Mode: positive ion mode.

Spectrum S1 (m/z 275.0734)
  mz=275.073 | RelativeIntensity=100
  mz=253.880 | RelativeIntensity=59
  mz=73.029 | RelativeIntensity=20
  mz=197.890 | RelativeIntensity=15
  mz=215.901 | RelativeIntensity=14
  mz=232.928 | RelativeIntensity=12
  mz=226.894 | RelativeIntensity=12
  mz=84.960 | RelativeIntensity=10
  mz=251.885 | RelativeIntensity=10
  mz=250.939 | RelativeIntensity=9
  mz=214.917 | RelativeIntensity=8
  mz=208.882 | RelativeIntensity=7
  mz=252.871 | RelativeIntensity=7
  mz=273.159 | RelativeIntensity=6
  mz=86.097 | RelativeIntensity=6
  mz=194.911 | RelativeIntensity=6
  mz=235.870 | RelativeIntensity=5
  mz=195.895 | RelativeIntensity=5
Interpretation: No confident formula. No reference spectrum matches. Eluted at 99 s.

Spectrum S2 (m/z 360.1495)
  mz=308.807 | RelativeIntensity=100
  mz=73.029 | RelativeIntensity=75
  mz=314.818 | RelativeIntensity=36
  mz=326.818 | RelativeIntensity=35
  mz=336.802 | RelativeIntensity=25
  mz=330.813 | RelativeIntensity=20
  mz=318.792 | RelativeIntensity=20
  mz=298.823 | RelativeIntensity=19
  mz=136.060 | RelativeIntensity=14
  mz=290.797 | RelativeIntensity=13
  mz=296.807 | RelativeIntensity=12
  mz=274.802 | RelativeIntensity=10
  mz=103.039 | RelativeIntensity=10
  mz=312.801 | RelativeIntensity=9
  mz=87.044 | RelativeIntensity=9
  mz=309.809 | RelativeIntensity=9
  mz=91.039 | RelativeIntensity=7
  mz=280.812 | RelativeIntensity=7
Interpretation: Low-mass fragments fit 103.039 C4H7O3+, 91.039 C3H7O3+, 87.044 C4H7O2+. No confident formula. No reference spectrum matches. Eluted at 93 s.

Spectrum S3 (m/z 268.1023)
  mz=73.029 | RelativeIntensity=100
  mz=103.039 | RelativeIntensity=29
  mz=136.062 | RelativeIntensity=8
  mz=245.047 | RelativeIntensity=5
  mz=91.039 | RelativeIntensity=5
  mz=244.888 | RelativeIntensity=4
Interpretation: Ion formula probably C9H18NO8+. This spectrum alone may not be enough to confirm it. Confidence 0.66. Eluted at 93 s.
Assigned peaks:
  m/z 73.029 C3H5O2+
  m/z 91.039 C3H7O3+
  m/z 103.039 C4H7O3+
  m/z 136.062 C4H10NO4+

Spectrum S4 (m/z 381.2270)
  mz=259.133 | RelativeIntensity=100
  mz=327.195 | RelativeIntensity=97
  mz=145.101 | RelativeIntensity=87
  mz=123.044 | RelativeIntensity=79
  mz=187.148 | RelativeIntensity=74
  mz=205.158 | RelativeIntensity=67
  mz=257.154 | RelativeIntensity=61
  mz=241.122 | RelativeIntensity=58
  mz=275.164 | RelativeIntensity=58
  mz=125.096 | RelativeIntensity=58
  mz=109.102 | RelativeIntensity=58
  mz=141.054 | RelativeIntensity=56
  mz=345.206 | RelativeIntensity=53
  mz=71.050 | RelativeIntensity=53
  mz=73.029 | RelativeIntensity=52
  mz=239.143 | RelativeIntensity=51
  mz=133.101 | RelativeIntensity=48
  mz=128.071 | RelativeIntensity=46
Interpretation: Likely formula C21H32O6 ([M+H]+, ion C21H33O6+). Confidence 0.95. Eluted at 135 s.
Assigned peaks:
  m/z 71.050 C4H7O+
  m/z 73.029 C3H5O2+
  m/z 109.102 C8H13+
  m/z 123.044 C7H7O2+
  m/z 125.096 C8H13O+
  m/z 133.101 C10H13+
  m/z 141.054 C7H9O3+
  m/z 145.101 C11H13+
  m/z 187.148 C14H19+
  m/z 205.158 C14H21O+

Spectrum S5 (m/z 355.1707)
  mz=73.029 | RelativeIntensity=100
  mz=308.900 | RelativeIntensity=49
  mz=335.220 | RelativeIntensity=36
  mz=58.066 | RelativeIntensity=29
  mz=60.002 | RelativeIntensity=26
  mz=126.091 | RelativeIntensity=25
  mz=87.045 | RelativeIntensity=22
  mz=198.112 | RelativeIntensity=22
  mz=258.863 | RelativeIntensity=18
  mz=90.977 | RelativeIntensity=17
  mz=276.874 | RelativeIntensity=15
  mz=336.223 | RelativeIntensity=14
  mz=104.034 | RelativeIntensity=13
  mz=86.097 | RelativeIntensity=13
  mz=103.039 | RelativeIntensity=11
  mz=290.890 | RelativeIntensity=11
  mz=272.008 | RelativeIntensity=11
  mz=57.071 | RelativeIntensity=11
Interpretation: Low-mass fragments fit 126.091 C7H12NO+, 104.034 C3H6NO3+, 103.039 C4H7O3+, 87.045 C4H7O2+, 86.097 C5H12N+, 73.029 C3H5O2+. No confident formula. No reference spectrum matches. Eluted at 95 s.

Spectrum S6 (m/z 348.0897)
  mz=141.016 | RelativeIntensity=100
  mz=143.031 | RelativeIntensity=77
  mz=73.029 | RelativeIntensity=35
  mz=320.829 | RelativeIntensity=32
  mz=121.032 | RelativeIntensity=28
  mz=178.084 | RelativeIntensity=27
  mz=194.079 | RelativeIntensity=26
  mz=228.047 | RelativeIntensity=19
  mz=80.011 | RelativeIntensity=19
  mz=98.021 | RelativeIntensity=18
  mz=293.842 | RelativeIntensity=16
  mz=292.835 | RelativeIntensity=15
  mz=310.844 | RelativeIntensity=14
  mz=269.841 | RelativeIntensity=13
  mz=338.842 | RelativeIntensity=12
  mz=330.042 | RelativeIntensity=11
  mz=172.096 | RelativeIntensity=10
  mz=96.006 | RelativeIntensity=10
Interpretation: No confident formula. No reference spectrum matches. Eluted at 120 s.

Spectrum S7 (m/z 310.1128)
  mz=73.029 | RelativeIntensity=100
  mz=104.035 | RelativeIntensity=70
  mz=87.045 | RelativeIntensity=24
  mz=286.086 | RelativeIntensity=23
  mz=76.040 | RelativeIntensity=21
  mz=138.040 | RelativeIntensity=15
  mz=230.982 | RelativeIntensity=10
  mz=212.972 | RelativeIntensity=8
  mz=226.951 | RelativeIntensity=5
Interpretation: Low-mass fragments fit 104.035 C3H6NO3+, 87.045 C4H7O2+, 76.040 C2H6NO2+. No confident formula. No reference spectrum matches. Eluted at 95 s.

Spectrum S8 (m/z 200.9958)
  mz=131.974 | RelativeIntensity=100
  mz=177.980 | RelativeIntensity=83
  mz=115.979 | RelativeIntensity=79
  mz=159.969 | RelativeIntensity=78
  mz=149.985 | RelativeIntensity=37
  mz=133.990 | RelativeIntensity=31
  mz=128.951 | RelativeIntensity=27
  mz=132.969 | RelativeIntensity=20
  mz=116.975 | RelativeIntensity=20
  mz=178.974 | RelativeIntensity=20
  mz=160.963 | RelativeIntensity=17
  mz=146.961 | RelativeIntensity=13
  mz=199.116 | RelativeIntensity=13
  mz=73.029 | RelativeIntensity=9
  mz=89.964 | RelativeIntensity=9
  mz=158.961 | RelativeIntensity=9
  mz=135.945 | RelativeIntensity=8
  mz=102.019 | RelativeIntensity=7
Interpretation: Reads as inorganic or metal-containing ion. Confidence 0.80. Eluted at 114 s.

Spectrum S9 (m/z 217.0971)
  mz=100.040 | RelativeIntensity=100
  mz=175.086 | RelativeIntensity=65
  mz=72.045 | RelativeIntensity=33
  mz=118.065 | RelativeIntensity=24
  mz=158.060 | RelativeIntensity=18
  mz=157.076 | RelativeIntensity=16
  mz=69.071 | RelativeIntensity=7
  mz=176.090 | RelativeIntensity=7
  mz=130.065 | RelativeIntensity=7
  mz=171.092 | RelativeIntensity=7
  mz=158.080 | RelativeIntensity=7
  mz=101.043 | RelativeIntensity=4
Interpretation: [M+H]+ of C12H12N2O2; best candidate, uncertain: N-Acetyl-beta-oxotryptamine, CC(=O)NCC(=O)c1c[nH]c2ccccc12. Likely class: Indoles and derivatives. Confidence 0.56. Eluted at 129 s.
Assigned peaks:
  m/z 69.071 C5H9+
  m/z 72.045 C3H6NO+
  m/z 100.040 C4H6NO2+
  m/z 118.065 C8H8N+ loss of C4H5NO2
  m/z 130.065 C9H8N+ loss of C3H5NO2
  m/z 157.076 C10H9N2+ loss of C2H4O2
  m/z 158.060 C10H8NO+ loss of C2H5NO
  m/z 171.092 C11H11N2+ loss of CH2O2
  m/z 175.086 C10H11N2O+ loss of C2H2O
Candidates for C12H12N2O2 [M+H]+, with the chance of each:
  N-Acetyl-beta-oxotryptamine, CC(=O)NCC(=O)c1c[nH]c2ccccc12 56%
  not listed 44%

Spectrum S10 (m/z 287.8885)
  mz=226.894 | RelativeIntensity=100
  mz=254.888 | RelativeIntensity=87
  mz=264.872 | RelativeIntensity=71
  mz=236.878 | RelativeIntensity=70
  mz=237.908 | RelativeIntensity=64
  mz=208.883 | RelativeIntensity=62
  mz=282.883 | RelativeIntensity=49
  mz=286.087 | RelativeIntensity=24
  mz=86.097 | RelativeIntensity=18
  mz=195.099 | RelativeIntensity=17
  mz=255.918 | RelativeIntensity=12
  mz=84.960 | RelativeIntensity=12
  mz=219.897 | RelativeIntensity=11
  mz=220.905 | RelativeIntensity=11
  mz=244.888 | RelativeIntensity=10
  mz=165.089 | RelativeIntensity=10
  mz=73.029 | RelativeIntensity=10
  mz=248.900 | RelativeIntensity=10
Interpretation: Reads as inorganic or metal-containing ion. Confidence 0.80. Eluted at 95 s.

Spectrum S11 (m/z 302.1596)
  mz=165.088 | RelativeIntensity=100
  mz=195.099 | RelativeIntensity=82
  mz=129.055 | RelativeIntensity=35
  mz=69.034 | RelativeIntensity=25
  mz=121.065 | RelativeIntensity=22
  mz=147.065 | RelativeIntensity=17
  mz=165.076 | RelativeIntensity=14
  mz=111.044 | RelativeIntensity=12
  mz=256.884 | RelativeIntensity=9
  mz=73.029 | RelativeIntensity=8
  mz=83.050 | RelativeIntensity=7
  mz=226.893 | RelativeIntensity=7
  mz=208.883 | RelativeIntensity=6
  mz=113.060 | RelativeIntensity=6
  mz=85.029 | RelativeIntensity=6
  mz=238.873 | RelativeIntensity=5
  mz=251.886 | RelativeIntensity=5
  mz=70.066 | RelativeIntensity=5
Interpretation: Ion formula probably C14H24NO6+. Some main peaks are unassigned, so the spectrum may be mixed. Eluted at 123 s.

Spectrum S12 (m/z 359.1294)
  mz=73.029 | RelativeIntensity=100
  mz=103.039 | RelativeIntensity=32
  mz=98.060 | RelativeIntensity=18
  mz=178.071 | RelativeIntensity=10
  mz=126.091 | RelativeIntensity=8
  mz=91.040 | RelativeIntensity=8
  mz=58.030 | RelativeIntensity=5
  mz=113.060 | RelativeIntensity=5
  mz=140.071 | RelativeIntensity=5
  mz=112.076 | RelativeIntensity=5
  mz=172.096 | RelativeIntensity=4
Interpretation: Low-mass fragments fit 126.091 C7H12NO+, 103.039 C4H7O3+, 98.060 C5H8NO+, 91.040 C3H7O3+. No confident formula. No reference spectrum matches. Eluted at 135 s.

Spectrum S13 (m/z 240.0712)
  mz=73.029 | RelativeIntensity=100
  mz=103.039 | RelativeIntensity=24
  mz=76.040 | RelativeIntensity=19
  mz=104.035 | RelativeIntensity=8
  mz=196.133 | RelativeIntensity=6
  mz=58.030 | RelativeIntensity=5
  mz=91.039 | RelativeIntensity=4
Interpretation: Low-mass fragments fit 104.035 C3H6NO3+, 103.039 C4H7O3+, 76.040 C2H6NO2+. No confident formula. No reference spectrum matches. Eluted at 116 s.

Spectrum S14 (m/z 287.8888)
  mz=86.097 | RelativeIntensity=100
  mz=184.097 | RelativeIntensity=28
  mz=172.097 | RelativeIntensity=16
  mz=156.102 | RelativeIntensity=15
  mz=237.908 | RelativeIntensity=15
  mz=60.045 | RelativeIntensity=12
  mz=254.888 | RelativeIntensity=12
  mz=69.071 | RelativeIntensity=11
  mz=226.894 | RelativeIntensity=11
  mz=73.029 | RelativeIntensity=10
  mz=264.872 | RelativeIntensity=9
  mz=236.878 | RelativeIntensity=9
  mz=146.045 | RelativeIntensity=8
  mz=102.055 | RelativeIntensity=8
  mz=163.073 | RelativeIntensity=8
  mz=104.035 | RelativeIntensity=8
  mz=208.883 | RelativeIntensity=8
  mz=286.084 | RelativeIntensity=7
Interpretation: Low-mass fragments fit 86.097 C5H12N+. No confident formula. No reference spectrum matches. Eluted at 139 s.

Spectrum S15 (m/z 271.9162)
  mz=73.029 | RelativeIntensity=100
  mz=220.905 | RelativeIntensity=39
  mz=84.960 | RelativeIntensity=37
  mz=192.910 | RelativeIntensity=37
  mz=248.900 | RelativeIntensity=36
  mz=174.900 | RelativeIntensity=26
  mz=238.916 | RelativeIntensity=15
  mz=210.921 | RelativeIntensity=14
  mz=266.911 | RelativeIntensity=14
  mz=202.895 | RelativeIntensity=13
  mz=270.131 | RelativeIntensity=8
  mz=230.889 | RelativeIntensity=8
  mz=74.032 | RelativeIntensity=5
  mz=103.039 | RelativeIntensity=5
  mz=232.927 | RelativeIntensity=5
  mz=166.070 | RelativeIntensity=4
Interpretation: Reads as inorganic or metal-containing ion. Confidence 0.80. Eluted at 98 s.

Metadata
Organisms in the study include: Alternaria sp. CIGOM4, Penicillium echinulatum CONTIG4, Biatriospora sp. CIGOM2, Penicillium sp. CIGOM10
MS platform: Q Exactive Plus
This injection: extract: methanol-chloroform 1:1, defatted with hexane; material: fungal solid rice culture extract
Dataset: SELECTED DEEP SEA SEDIMENT FUNGI CIGOM 20211012
MassIVE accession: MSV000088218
